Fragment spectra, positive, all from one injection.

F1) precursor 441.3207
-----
57.0705 (12%) <C4H9+>
71.0859 (16%) <C5H11+>
79.0545 (7%) <C6H7+>
81.0702 (6%) <C6H9+>
109.0650 (71%) <C7H9O+>
137.0602 (7%) <C8H9O2+>
153.0548 (11%) <C8H9O3+>
155.0707 (5%) <C8H11O3+>
181.0498 (100%) <C9H9O4+>
199.0604 (21%) <C9H11O5+>
-----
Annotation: Tentative composition C25H45O6+. Confidence 0.59. Retention 10.3 min.
Structure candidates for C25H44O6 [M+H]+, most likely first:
  3,4-bis(2-ethylhexoxycarbonyl)cyclohexane-1-carboxylic acid, CCCCC(CC)COC(=O)C1CCC(C(=O)O)CC1C(=O)OCC(CC)CCCC: 0.09
  3,5-bis(2-ethylhexoxycarbonyl)cyclohexane-1-carboxylic acid, CCCCC(CC)COC(=O)C1CC(C(=O)O)CC(C(=O)OCC(CC)CCCC)C1: 0.05
  2,5-bis(2-ethylhexoxycarbonyl)cyclohexane-1-carboxylic acid, CCCCC(CC)COC(=O)C1CCC(C(=O)OCC(CC)CCCC)C(C(=O)O)C1: 0.05
  CC(C)CCCCCOC(=O)C1CCC(C(=O)O)CC1C(=O)OCCCCCC(C)C: 0.04
  3,4-bis(octoxycarbonyl)cyclohexane-1-carboxylic acid, CCCCCCCCOC(=O)C1CCC(C(=O)O)CC1C(=O)OCCCCCCCC: 0.03
  none of these: 0.74

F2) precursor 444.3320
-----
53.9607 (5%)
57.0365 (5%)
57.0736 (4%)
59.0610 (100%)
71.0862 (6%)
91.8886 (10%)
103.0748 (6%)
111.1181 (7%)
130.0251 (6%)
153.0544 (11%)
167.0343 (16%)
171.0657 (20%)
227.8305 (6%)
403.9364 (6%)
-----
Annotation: Fragments with one fitting formula: 171.0657 C8H11O4+, 153.0544 C8H9O3+, 71.0862 C5H11+, 59.0610 C2H7N2+. Retention 10.2 min.

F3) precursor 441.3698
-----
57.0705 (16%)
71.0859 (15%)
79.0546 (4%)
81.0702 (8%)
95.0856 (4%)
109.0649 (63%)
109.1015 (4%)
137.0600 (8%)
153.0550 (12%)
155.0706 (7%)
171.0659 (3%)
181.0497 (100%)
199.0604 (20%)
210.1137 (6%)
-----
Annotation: Fragments with one fitting formula: 155.0706 C8H11O3+, 153.0550 C8H9O3+, 137.0600 C8H9O2+, 109.0649 C7H9O+, 81.0702 C6H9+, 71.0859 C5H11+, 57.0705 C4H9+. Retention 10.3 min.

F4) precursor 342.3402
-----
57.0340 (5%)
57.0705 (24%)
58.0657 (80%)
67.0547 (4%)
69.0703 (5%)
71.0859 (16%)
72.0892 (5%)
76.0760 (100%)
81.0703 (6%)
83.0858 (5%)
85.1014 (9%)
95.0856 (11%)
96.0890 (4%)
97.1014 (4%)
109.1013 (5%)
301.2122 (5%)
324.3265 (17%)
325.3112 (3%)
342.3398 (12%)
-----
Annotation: Fragments with one fitting formula: 109.1013 C8H13+, 95.0856 C7H11+, 85.1014 C6H13+, 83.0858 C6H11+, 81.0703 C6H9+, 76.0760 C3H10NO+, 71.0859 C5H11+, 58.0657 C3H8N+, 57.0705 C4H9+, 57.0340 C3H5O+. Retention 10.3 min.

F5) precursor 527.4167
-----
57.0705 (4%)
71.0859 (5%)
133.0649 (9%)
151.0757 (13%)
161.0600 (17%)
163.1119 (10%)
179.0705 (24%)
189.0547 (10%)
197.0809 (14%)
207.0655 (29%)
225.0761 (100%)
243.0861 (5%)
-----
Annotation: Fragments with one fitting formula: 163.1119 C11H15O+, 151.0757 C9H11O2+. Retention 10.3 min.

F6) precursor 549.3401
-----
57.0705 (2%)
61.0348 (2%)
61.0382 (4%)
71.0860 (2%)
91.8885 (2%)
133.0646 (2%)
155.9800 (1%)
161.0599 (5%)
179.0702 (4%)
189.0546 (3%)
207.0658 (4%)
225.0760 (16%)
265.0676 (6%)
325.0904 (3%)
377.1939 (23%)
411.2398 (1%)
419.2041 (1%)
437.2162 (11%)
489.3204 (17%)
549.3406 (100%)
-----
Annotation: Fragments with one fitting formula: 133.0646 C9H9O+, 71.0860 C5H11+, 57.0705 C4H9+. Retention 10.3 min.

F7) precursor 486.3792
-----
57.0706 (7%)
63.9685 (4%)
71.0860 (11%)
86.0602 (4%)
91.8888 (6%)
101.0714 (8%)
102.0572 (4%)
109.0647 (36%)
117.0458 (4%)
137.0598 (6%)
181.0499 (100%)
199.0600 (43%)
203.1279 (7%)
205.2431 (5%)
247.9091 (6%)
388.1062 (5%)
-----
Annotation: Fragments with one fitting formula: 109.0647 C7H9O+, 101.0714 C4H9N2O+, 71.0860 C5H11+. Retention 10.3 min.

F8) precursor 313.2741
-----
55.0548 (11%) <C4H7+>
57.0705 (60%) <C4H9+>
67.0547 (25%) <C5H7+>
69.0703 (37%) <C5H9+>
71.0859 (59%) <C5H11+>
81.0702 (67%) <C6H9+>
83.0858 (43%) <C6H11+>
85.1014 (23%) <C6H13+>
95.0856 (63%) <C7H11+>
97.1014 (43%) <C7H13+>
99.0442 (54%) <C5H7O2+>
107.0856 (15%) <C8H11+>
109.1014 (37%) <C8H13+>
111.1170 (18%) <C8H15+>
123.1172 (23%) <C9H15+>
125.1327 (10%) <C9H17+>
127.0391 (100%)
133.1010 (14%) <C10H13+>
137.1326 (13%) <C10H17+>
141.1274 (20%) <C9H17O+>
155.1432 (27%) <C10H19O+>
183.1012 (12%)
245.2267 (26%) <C18H29+ (loss of CH8O3)>
253.2536 (15%) <C17H33O+ (loss of C2H4O2)>
263.2374 (28%) <C18H31O+ (loss of CH6O2)>
281.2480 (16%) <C18H33O2+ (loss of CH4O)>
299.2581 (39%) <C18H35O3+ (loss of CH2)>
313.2739 (13%) <C19H37O3+ (precursor)>
-----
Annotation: Composition C19H37O3+; not identified further. Confidence 0.99. Retention 10.3 min.

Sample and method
Organism: Mus musculus
Instrument: Q Exactive
Preparation in this study: Microflow LC on a Q Exactive.
Study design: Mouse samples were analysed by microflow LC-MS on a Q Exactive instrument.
Method: microflow LC, Q Exactive
Study: 07192021 samples QE data
